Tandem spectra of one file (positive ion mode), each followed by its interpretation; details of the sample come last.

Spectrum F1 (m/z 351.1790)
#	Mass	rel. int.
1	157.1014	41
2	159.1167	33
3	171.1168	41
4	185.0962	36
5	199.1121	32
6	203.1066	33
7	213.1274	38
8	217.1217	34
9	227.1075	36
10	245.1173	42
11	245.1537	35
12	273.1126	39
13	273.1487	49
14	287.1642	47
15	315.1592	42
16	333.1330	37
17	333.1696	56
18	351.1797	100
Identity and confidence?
Mass differences fit H2O to 333.1696, CH2O2 + H2O to 287.1642, C6H12O6 to 171.1168. C19H27O6+; most likely C19H26O6 as [M+H]+. No structure assigned. It comes off at 268 s.

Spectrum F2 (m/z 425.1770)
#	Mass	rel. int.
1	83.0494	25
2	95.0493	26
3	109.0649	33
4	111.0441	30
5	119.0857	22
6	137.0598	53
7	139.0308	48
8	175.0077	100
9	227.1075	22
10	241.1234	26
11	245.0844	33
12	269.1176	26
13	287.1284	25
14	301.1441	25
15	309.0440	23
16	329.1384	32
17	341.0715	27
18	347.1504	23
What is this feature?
Small ions: 119.0857 C9H11+, 111.0441 C6H7O2+, 109.0649 C7H9O+, 95.0493 C6H7O+, 83.0494 C5H7O+. Formula: undetermined. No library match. It comes off at 270 s.

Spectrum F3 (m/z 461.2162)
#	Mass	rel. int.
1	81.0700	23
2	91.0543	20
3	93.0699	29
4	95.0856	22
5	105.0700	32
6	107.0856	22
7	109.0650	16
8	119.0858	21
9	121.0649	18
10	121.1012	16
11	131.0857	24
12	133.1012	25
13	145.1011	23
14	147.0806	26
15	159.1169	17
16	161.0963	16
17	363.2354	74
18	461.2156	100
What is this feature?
Small ions: 131.0857 C10H11+, 107.0856 C8H11+, 105.0700 C8H9+, 93.0699 C7H9+, 81.0700 C6H9+. Formula candidates: C19H34N4O7P+ (100% of fragment height). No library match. It comes off at 273 s.

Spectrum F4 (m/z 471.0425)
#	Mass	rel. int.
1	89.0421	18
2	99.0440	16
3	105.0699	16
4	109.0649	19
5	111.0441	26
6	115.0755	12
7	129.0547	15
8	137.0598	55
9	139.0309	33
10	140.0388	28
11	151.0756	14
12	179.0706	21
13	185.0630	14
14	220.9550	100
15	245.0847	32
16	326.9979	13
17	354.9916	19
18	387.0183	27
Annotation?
Small ions: 129.0547 C6H9O3+, 111.0441 C6H7O2+, 109.0649 C7H9O+, 105.0699 C8H9+, 99.0440 C5H7O2+. Formula: undetermined. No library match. It comes off at 274 s.

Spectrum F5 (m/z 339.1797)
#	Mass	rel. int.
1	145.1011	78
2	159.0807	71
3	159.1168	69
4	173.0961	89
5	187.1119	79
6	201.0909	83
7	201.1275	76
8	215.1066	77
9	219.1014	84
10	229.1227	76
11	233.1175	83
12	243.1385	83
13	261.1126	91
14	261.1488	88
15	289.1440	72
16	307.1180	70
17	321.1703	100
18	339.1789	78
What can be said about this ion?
Mass differences fit H2O to 321.1703, C6H12O6 to 159.1168. Ion formula probably C18H27O6+. It comes off at 282 s.

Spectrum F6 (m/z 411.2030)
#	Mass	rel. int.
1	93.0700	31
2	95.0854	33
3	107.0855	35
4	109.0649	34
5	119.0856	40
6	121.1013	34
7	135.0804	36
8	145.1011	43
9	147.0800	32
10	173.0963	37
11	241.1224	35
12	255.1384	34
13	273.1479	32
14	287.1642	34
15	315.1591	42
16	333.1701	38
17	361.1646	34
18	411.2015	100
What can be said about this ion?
Ion formula probably C21H31O8+. This ion alone may not settle the call. It comes off at 298 s.

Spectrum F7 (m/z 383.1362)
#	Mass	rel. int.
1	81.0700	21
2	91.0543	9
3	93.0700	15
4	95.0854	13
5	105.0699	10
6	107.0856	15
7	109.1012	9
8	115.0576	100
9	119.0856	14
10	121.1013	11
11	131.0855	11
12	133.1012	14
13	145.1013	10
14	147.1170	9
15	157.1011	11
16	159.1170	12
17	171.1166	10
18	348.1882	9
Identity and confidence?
Small ions: 119.0856 C9H11+, 107.0856 C8H11+, 95.0854 C7H11+, 93.0700 C7H9+, 81.0700 C6H9+. Formula: undetermined. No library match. It comes off at 320 s.

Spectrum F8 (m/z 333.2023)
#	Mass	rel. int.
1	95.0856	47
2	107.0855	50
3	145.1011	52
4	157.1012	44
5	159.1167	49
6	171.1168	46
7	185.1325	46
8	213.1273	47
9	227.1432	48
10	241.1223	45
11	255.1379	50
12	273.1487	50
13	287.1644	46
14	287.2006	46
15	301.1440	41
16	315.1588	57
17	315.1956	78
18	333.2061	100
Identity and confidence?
Probably not a sample metabolite as such: calcium adduct ion, CaC15H35NO2S+. It comes off at 321 s.

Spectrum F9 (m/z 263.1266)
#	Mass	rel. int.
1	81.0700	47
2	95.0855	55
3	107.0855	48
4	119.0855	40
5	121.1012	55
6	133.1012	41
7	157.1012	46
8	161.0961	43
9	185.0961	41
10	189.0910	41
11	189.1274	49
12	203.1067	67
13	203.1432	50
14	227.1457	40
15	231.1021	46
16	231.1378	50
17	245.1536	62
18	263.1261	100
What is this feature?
Mass differences fit C2H4O2 to 203.1067, C2H2O3 to 189.1274. Small ions: 157.1012 C12H13+, 121.1012 C9H13+, 107.0855 C8H11+, 95.0855 C7H11+, 81.0700 C6H9+. Formula: undetermined. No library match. It comes off at 326 s.

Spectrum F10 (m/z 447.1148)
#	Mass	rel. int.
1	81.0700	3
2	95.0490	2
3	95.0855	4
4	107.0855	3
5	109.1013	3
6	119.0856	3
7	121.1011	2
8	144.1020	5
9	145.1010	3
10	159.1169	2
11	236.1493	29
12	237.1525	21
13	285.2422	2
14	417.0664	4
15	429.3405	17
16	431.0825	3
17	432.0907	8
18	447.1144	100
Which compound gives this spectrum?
Small ions: 144.1020 C7H14NO2+, 119.0856 C9H11+, 109.1013 C8H13+, 95.0855 C7H11+, 81.0700 C6H9+. Formula: undetermined. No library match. It comes off at 346 s.

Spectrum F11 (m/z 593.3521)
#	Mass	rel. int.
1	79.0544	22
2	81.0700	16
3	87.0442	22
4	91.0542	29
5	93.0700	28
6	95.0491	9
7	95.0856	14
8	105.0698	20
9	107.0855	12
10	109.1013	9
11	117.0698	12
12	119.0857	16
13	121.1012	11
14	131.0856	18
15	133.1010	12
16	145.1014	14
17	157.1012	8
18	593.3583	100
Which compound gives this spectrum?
Small ions: 105.0698 C8H9+, 93.0700 C7H9+, 91.0542 C7H7+, 87.0442 C4H7O2+, 79.0544 C6H7+. Commonly read as 91.0542 (benzyl or tropylium), though other structures fit. Formula candidates: C29H53O12+ (100% of fragment height). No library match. It comes off at 354 s.

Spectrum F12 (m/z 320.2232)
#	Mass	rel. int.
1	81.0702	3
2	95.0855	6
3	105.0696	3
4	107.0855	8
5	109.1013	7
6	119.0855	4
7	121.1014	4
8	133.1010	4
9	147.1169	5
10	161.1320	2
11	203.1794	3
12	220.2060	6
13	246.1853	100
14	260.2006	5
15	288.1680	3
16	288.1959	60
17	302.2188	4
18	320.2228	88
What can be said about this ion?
Fragment formulas: 288.1959 C18H26NO2+, 246.1853 C16H24NO+. C19H30NO3+; most likely C19H29NO3 as [M+H]+. No structure assigned. It comes off at 356 s.

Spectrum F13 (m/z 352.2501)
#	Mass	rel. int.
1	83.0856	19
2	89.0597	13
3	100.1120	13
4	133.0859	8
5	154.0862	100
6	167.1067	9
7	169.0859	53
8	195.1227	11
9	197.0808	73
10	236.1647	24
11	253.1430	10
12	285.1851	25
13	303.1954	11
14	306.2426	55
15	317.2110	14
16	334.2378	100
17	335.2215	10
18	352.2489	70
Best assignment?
C20H34NO4+; most likely C20H33NO4 as [M+H]+. No structure assigned. It comes off at 358 s.

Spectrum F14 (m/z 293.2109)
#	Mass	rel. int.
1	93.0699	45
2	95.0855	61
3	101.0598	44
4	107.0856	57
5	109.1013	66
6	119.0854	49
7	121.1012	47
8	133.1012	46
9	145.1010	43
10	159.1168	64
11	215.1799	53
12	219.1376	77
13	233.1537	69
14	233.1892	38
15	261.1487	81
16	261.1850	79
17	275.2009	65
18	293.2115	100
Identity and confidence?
Mass differences fit H2O to 275.2009, CH4O to 261.1850, C2H4O2 to 233.1892. Composition C18H29O3+; not identified further. It comes off at 359 s.

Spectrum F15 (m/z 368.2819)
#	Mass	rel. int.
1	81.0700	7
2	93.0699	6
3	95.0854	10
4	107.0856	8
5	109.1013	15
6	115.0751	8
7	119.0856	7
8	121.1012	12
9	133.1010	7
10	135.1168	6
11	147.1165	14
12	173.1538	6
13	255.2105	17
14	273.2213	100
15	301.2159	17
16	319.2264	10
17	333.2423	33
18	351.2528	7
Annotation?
Small ions: 147.1165 C11H15+, 121.1012 C9H13+, 115.0751 C6H11O2+, 109.1013 C8H13+, 95.0854 C7H11+. Formula: undetermined. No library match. It comes off at 359 s.

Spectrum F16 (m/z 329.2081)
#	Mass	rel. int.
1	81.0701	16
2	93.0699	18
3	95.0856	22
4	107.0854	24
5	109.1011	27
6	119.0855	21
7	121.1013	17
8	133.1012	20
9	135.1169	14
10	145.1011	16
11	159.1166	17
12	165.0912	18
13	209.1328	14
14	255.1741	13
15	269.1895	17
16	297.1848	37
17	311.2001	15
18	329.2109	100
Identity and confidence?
Small ions: 119.0855 C9H11+, 109.1011 C8H13+, 107.0854 C8H11+, 95.0856 C7H11+, 93.0699 C7H9+. Formula: undetermined. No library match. It comes off at 364 s.

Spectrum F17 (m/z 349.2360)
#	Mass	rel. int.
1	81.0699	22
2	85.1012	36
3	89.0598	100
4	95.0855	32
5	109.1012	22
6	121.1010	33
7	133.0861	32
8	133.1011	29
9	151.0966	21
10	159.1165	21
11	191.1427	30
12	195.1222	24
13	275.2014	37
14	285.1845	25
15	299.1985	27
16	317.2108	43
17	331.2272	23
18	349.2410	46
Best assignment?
Mass differences fit CH4O to 317.2108. C21H33O4+; most likely C21H32O4 as [M+H]+. No structure assigned. It comes off at 367 s.

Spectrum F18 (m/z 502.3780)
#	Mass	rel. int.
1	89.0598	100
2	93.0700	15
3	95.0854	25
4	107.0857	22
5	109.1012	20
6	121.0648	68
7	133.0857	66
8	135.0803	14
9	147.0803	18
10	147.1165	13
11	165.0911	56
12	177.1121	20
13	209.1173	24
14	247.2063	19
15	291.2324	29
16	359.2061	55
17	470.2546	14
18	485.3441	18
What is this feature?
Small ions: 121.0648 C8H9O+, 109.1012 C8H13+, 107.0857 C8H11+, 95.0854 C7H11+, 89.0598 C4H9O2+. Commonly read as 89.0598 (polyethylene glycol unit), though other structures fit. Formula: undetermined. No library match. It comes off at 370 s.

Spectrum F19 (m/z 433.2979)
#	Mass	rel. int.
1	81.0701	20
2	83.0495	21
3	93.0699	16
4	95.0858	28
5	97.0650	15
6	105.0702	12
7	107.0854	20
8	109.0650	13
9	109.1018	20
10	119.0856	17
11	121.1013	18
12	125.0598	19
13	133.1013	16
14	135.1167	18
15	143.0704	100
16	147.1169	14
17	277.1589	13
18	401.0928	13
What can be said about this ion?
Small ions: 143.0704 C7H11O3+, 107.0854 C8H11+, 95.0858 C7H11+, 83.0495 C5H7O+, 81.0701 C6H9+. Formula candidates: C23H45O5S+ (92% of fragment height). Top candidate: [M+H]+ of C23H44O5S. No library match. It comes off at 373 s.

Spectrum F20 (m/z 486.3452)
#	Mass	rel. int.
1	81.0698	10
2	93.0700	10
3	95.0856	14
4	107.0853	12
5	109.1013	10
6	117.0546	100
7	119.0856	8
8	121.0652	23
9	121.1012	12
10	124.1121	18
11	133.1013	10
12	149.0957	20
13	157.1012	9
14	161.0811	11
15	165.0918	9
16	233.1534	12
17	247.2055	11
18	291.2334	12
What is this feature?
Small ions: 124.1121 C8H14N+, 121.1012 C9H13+, 121.0652 C8H9O+, 117.0546 C5H9O3+, 95.0856 C7H11+. Formula: undetermined. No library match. It comes off at 375 s.

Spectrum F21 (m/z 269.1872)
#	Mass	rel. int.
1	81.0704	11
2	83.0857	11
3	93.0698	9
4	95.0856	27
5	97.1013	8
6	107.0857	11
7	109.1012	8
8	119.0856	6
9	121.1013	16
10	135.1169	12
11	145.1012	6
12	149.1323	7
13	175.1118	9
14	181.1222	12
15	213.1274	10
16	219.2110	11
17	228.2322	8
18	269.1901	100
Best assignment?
Small ions: 135.1169 C10H15+, 121.1013 C9H13+, 107.0857 C8H11+, 95.0856 C7H11+, 81.0704 C6H9+. Formula: undetermined. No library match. It comes off at 377 s.

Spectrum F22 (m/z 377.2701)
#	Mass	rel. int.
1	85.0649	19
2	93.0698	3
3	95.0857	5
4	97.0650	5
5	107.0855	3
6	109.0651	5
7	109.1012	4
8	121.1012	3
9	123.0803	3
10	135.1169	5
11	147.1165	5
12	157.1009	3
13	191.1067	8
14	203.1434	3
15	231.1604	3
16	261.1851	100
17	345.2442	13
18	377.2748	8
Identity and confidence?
Mass differences fit CH4O to 345.2442. C23H37O4+; most likely C23H36O4 as [M+H]+. No structure assigned. It comes off at 392 s.

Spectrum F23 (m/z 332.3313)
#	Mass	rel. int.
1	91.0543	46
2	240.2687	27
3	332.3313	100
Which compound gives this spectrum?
Fragments: 240.2687 C16H34N+, 91.0543 C7H7+. [M]+ of C23H42N: Benzyl-dimethyl-tetradecylammonium, CCCCCCCCCCCCCC[N+](C)(C)Cc1ccccc1, or an isomer much like it. Class: Benzene and substituted derivatives. It comes off at 415 s.
Candidates for C23H42N [M]+, with the chance of each: Benzyl-dimethyl-tetradecylammonium, CCCCCCCCCCCCCC[N+](C)(C)Cc1ccccc1 (0.97) | something else (0.03)

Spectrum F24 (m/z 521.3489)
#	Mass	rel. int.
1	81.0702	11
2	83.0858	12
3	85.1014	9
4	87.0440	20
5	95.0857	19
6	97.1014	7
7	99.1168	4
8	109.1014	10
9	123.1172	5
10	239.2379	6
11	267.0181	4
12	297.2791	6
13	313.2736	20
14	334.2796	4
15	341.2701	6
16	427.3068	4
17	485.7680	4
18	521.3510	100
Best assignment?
Small ions: 109.1014 C8H13+, 95.0857 C7H11+, 87.0440 C4H7O2+, 83.0858 C6H11+, 81.0702 C6H9+. Formula candidates: C30H49O7+ (79% of fragment height). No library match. It comes off at 438 s.

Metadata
Source given for the study: environmental samples
Mass spectrometer: Q Exactive
Extract: solid phase extraction (PPL), methanol
Method: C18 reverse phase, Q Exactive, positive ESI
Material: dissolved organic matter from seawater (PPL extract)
Dataset: Lab ETNP 2017 and 2018
Keywords: DOM, marine metabolomes
